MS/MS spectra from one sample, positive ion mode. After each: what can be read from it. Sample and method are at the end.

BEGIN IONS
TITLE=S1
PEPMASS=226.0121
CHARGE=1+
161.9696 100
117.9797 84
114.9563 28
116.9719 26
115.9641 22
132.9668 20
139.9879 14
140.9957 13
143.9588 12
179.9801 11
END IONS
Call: Likely inorganic or metal-containing ion. Estimated probability 0.80. tR 199 s.

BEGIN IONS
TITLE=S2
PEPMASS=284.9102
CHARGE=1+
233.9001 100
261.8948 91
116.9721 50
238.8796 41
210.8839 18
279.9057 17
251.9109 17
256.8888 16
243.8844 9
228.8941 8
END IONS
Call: Likely inorganic or metal-containing ion. Estimated probability 0.80. tR 193 s.

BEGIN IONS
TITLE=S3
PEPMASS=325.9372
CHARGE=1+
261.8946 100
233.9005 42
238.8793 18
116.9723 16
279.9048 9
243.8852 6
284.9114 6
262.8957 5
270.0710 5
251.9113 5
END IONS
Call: Likely inorganic or metal-containing ion. Estimated probability 0.80. tR 194 s.

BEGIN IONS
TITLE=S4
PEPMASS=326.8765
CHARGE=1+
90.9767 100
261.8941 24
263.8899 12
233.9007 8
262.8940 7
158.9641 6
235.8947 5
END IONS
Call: Likely inorganic or metal-containing ion. Estimated probability 0.80. tR 205 s.

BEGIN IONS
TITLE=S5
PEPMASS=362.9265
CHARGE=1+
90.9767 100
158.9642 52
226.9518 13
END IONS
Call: Probably not a sample metabolite as such: salt cluster ion, C5H5O10Na6+. Estimated probability 0.94. tR 225 s.

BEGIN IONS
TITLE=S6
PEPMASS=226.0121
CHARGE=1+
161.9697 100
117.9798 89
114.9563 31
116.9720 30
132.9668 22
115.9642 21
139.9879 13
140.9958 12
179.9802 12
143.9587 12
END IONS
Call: Likely inorganic or metal-containing ion. Estimated probability 0.80. tR 168 s.

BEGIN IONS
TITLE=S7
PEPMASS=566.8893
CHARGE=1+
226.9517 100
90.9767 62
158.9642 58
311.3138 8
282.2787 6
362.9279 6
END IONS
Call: Likely inorganic or metal-containing ion. Estimated probability 0.80. tR 227 s.

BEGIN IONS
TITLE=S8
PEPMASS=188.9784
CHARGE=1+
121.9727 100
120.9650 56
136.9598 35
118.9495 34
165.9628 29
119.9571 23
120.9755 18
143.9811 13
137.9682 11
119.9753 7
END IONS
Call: Likely inorganic or metal-containing ion. Estimated probability 0.80. tR 189 s.

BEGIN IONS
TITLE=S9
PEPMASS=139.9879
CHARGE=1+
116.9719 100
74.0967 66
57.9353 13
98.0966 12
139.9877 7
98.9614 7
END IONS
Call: Likely inorganic or metal-containing ion. Estimated probability 0.80. tR 220 s.

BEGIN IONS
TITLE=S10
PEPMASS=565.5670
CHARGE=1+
282.2786 100 C18H36NO+
310.3094 95 C20H40NO+
281.2948 32 C18H37N2+
309.3259 30 C20H41N2+
299.3051 23 C18H39N2O+
327.3369 21 C20H43N2O+
565.5671 10 C36H73N2O2+ precursor
311.3134 9
283.2821 8
END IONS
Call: Tentatively N-[2-(hexadecanoylamino)ethyl]octadecanamide, CCCCCCCCCCCCCCCCCC(=O)NCCNC(=O)CCCCCCCCCCCCCCC or a related isomer (C36H72N2O2, [M+H]+). Estimated probability 0.60. tR 207 s.
Candidates for C36H72N2O2 [M+H]+, with the chance of each: N-[2-(hexadecanoylamino)ethyl]octadecanamide, CCCCCCCCCCCCCCCCCC(=O)NCCNC(=O)CCCCCCCCCCCCCCC, p=0.60; other, p=0.40

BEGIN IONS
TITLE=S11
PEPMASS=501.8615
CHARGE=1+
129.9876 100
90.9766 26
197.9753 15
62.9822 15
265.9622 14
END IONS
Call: Likely inorganic or metal-containing ion. Estimated probability 0.80. tR 217 s.

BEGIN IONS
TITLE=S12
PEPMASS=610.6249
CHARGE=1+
310.3100 100 C20H40NO+
282.2785 92 C18H36NO+
281.2940 47 C18H37N2+
309.3264 34 C20H41N2+
565.5683 33 C36H73N2O2+ (loss of C2H7N)
327.3376 31 C20H43N2O+
299.3062 22 C18H39N2O+
283.2815 11
566.5716 9
182.9718 6
END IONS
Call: Best ion formula, uncertain: C38H80N3O2+. This ion alone may not settle the call. Estimated probability 0.59. tR 197 s.

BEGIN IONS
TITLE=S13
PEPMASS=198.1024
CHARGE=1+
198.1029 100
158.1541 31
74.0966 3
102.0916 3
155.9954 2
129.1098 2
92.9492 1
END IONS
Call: Best ion formula, uncertain: C12H12N3+. tR 169 s.

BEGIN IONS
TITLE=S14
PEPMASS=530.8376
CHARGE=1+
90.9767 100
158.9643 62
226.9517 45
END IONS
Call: Probably not a sample metabolite as such: salt cluster ion, C5H9O12Cl2Na7K+. Estimated probability 0.85. tR 216 s.

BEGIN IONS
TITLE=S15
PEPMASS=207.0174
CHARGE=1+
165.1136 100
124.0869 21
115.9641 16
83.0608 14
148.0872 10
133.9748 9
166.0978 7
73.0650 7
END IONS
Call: No annotation. tR 168 s.

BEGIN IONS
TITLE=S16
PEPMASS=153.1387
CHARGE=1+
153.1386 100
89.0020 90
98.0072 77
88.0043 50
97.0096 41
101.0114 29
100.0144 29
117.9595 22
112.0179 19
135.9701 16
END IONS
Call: Best ion formula, uncertain: C9H17N2+. This ion alone may not settle the call. Some main peaks are unassigned, so the spectrum may be mixed. tR 200 s.

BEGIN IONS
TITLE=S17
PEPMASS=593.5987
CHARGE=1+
310.3092 100 C20H40NO+
309.3264 29 C20H41N2+
327.3368 24 C20H43N2O+
311.3144 11
END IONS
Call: Tentatively CCCCCCCCCCCCCCCCCC(=O)NCCNC(=O)CCCCCCCCCCCCCCCCC or a related isomer (C38H76N2O2, [M+H]+). Estimated probability 0.54. tR 165 s.
Candidates for C38H76N2O2 [M+H]+, with the chance of each: CCCCCCCCCCCCCCCCCC(=O)NCCNC(=O)CCCCCCCCCCCCCCCCC, p=0.54; other, p=0.46

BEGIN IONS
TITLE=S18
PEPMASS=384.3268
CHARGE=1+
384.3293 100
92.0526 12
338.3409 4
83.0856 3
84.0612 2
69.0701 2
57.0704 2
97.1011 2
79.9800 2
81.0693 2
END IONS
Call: Unknown. tR 183 s.

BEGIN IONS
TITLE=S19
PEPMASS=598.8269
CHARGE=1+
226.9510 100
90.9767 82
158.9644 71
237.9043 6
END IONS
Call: Likely inorganic or metal-containing ion. Estimated probability 0.80. tR 219 s.

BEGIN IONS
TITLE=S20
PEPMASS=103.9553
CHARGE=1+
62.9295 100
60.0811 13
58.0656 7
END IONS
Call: No annotation. tR 221 s.

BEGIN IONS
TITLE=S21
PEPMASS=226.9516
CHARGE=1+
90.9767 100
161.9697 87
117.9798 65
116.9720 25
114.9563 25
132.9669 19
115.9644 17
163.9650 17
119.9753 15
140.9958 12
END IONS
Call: Likely inorganic or metal-containing ion. Estimated probability 0.80. tR 207 s.

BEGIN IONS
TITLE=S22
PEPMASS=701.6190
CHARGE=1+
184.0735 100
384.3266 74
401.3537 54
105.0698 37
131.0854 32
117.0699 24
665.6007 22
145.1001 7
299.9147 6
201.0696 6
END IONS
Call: Losses from the precursor: 2 H2O to 665.6007. tR 176 s.

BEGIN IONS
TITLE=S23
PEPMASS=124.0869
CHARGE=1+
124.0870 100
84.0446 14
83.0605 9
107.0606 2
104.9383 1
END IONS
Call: Composition C6H10N3+; not identified further. tR 196 s.

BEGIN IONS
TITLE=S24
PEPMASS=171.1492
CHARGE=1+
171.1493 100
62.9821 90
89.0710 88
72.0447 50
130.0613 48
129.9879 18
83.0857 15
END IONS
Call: Ion C9H19N2O+, likely [M+H]+ of C9H18N2O; structure open. tR 212 s.

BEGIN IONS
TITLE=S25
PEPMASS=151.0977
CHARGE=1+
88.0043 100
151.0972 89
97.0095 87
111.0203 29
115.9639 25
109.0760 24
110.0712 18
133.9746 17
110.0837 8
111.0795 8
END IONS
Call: Best ion formula, uncertain: C7H11N4+. This scan alone may not settle the call. tR 169 s.

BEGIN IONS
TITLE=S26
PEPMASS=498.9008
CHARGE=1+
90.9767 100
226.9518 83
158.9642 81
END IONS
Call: Probably not a sample metabolite as such: salt cluster ion, C7H3O10F6Na6+. Estimated probability 0.96. tR 218 s.

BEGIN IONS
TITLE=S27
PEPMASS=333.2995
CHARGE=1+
89.0598 100
151.0966 45 C6H15O4+
57.0704 37 C4H9+
71.0858 23 C5H11+
133.0857 12
294.9498 6
85.1014 6 C6H13+
211.8840 6
99.0301 4
END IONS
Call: Tentatively 2-[2-(2-tridecoxyethoxy)ethoxy]ethanol, CCCCCCCCCCCCCOCCOCCOCCO or a related isomer (C19H40O4, [M+H]+). Estimated probability 0.64. tR 164 s.
Candidates for C19H40O4 [M+H]+, with the chance of each: 2-[2-(2-tridecoxyethoxy)ethoxy]ethanol, CCCCCCCCCCCCCOCCOCCOCCO, p=0.64; 2-[2-[2-(11-methyldodecoxy)ethoxy]ethoxy]ethanol, CC(C)CCCCCCCCCCOCCOCCOCCO, p=0.04; other, p=0.32

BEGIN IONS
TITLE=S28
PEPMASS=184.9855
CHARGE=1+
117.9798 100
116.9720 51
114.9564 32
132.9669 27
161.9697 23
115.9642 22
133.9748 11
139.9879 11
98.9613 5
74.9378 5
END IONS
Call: Likely inorganic or metal-containing ion. Estimated probability 0.80. tR 187 s.

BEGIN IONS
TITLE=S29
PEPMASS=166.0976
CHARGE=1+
124.0870 100 C6H10N3+ (loss of C2H2O)
166.0977 24 C8H12N3O+ precursor
125.9721 10
120.0810 10
125.0710 10 C6H9N2O+ (loss of C2H3N)
116.9718 8
END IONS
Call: Ion C8H12N3O+, likely [M+H]+ of C8H11N3O; structure open. Estimated probability 0.84. tR 198 s.

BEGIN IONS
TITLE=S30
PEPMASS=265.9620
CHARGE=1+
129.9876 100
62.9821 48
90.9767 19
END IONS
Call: Likely inorganic or metal-containing ion. Estimated probability 0.80. tR 220 s.

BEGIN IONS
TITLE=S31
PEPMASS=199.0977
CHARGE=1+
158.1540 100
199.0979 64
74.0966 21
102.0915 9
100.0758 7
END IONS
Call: No confident match or formula. tR 166 s.

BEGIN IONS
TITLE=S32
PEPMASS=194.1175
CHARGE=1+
194.1176 100 C11H16NO2+ precursor
135.0441 51 C8H7O2+ (loss of C3H9N)
58.0656 17 C3H8N+
END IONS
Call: [M]+ of C11H16NO2; best candidate, uncertain: (4-carboxyphenyl)methyl-trimethylazanium, C[N+](C)(C)Cc1ccc(C(=O)O)cc1. Estimated probability 0.57. tR 222 s.
Candidates for C11H16NO2 [M]+, with the chance of each: (4-carboxyphenyl)methyl-trimethylazanium, C[N+](C)(C)Cc1ccc(C(=O)O)cc1, p=0.57; (3-carboxyphenyl)methyl-trimethylazanium, C[N+](C)(C)Cc1cccc(C(=O)O)c1, p=0.06; other, p=0.37

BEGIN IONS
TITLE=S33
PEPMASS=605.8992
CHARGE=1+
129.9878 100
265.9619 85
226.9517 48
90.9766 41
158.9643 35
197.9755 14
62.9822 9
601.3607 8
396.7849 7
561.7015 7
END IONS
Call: Likely inorganic or metal-containing ion. Estimated probability 0.80. tR 222 s.

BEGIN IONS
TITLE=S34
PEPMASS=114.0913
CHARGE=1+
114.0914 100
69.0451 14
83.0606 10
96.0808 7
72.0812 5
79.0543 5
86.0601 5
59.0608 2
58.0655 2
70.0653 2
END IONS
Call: Composition C6H12NO+; not identified further. tR 217 s.
